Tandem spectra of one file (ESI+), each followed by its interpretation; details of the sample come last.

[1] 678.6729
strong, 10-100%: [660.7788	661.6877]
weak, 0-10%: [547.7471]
Tentative composition C44H88NO3+. A better scan would help confirm this. Much of the strong signal is not assigned to this ion. Retention time: 4036 s.

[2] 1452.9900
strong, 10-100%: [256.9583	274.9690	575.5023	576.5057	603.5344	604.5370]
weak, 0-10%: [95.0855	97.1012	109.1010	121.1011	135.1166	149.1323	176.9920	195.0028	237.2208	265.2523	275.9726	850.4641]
Tentatively the lipid CL 70:4 (C79H146O17P2, [M+Na]+). The selected precursor is its M+1 isotope peak. Estimated probability 0.50. Retention time: 4002 s.

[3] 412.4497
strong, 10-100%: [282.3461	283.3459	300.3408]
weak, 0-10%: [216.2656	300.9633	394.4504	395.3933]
The ion is C27H58NO+. A better scan would help confirm this. Much of the strong signal is not assigned to this ion. Retention time: 4021 s.

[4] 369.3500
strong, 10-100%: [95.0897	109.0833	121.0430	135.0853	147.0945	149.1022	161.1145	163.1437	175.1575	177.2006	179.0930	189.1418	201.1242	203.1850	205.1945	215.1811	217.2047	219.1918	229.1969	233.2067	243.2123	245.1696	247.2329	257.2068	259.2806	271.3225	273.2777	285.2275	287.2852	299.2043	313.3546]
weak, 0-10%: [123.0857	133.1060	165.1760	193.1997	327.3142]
Tentative composition C27H45+. A better scan would help confirm this. Much of the strong signal is not assigned to this ion. Retention time: 4076 s.

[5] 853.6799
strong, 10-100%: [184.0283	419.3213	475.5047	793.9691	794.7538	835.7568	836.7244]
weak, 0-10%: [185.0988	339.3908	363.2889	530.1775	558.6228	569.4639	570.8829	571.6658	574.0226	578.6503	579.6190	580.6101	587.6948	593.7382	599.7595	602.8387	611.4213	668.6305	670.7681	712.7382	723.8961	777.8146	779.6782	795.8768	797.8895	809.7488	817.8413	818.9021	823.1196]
Tentative composition C49H94N2O7P+. A better scan would help confirm this. Retention time: 4075 s.

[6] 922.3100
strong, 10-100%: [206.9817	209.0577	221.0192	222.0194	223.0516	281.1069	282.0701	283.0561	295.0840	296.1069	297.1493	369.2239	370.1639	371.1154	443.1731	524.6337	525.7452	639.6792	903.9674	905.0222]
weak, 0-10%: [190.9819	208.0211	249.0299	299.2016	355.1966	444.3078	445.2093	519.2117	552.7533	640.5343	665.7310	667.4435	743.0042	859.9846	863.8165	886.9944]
Likely siloxane background ion. A better scan would help confirm this. Estimated probability 0.93. Retention time: 4046 s.

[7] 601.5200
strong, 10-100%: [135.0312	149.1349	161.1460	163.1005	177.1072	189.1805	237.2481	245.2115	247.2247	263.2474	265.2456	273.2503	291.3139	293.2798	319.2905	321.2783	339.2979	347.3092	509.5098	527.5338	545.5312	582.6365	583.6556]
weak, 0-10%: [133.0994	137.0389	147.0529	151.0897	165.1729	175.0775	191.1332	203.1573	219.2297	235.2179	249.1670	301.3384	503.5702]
Tentative composition C39H69O4+. A better scan would help confirm this. Retention time: 4032 s.

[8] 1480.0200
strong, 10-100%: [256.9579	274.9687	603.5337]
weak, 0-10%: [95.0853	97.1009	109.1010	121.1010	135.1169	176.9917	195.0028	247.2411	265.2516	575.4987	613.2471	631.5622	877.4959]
C81H150NaO17P2+; most likely C81H150O17P2 as [M+Na]+. No structure assigned. Estimated probability 0.74. Retention time: 4081 s.
Annotated peaks: 274.9687 C3H10NaO9P2+; 256.9579 C3H8NaO8P2+; 95.0853 C7H11+

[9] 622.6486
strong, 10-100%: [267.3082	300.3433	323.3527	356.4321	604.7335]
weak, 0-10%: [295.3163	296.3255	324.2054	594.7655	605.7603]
Tentative composition C41H84NO2+. A better scan would help confirm this. Retention time: 4071 s.

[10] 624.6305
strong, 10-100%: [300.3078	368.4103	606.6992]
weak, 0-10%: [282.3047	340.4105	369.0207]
The ion is C40H82NO3+. A better scan would help confirm this. Retention time: 4017 s.

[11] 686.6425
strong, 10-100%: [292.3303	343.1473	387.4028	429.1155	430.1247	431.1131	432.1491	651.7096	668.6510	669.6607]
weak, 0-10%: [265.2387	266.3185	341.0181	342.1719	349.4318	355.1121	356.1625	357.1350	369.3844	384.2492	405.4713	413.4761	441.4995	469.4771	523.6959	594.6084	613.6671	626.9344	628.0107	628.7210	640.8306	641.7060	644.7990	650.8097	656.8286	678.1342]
Tentative composition C45H84NO3+. A better scan would help confirm this. Much of the strong signal is not assigned to this ion. Retention time: 4014 s.

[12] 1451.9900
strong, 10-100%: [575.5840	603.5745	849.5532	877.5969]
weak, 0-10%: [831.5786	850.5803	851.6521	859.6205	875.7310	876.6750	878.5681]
Tentative composition C79H146NaO17P2+. A better scan would help confirm this. Much of the strong signal is not assigned to this ion. Retention time: 4028 s.

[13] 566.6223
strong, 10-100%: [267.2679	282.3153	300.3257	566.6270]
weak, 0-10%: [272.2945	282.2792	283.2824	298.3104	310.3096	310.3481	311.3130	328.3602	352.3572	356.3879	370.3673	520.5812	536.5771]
Tentative formulas, best first: C38H80NO+ (76% of fragment height). If right, neutral C38H79NO, [M+H]+. Under C38H80NO+: assigned ions: 520.5812 C36H74N+, 300.3257 C19H42NO+, 298.3104 C19H40NO+, 282.3153 C19H40N+, 267.2679 C18H35O+. Retention time: 4068 s.

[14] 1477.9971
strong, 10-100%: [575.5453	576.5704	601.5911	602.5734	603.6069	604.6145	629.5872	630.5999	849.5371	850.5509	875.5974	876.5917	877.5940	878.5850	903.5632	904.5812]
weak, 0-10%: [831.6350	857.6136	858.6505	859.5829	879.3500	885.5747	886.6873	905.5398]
Tentative composition C81H148NaO17P2+. A better scan would help confirm this. Much of the strong signal is not assigned to this ion. Retention time: 4018 s.

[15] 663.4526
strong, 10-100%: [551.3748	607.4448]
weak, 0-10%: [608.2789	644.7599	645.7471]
The ion is C42H64O4P+. A better scan would help confirm this. Retention time: 4075 s.

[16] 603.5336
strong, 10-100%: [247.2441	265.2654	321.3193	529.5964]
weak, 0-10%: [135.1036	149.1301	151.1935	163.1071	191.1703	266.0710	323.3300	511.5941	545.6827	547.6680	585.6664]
The ion is C39H71O4+. A better scan would help confirm this. Much of the strong signal is not assigned to this ion. Retention time: 4059 s.

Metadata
Organism or sample type: Homo sapiens
Mass spectrometer: LTQ Orbitrap Velos
Material: primary human airway epithelial cells
Time: 0 h
Extract: MPLEx chloroform/methanol, lipid phase
Method: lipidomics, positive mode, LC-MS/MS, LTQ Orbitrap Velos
Treatment: icMERS-CoV infection
Title: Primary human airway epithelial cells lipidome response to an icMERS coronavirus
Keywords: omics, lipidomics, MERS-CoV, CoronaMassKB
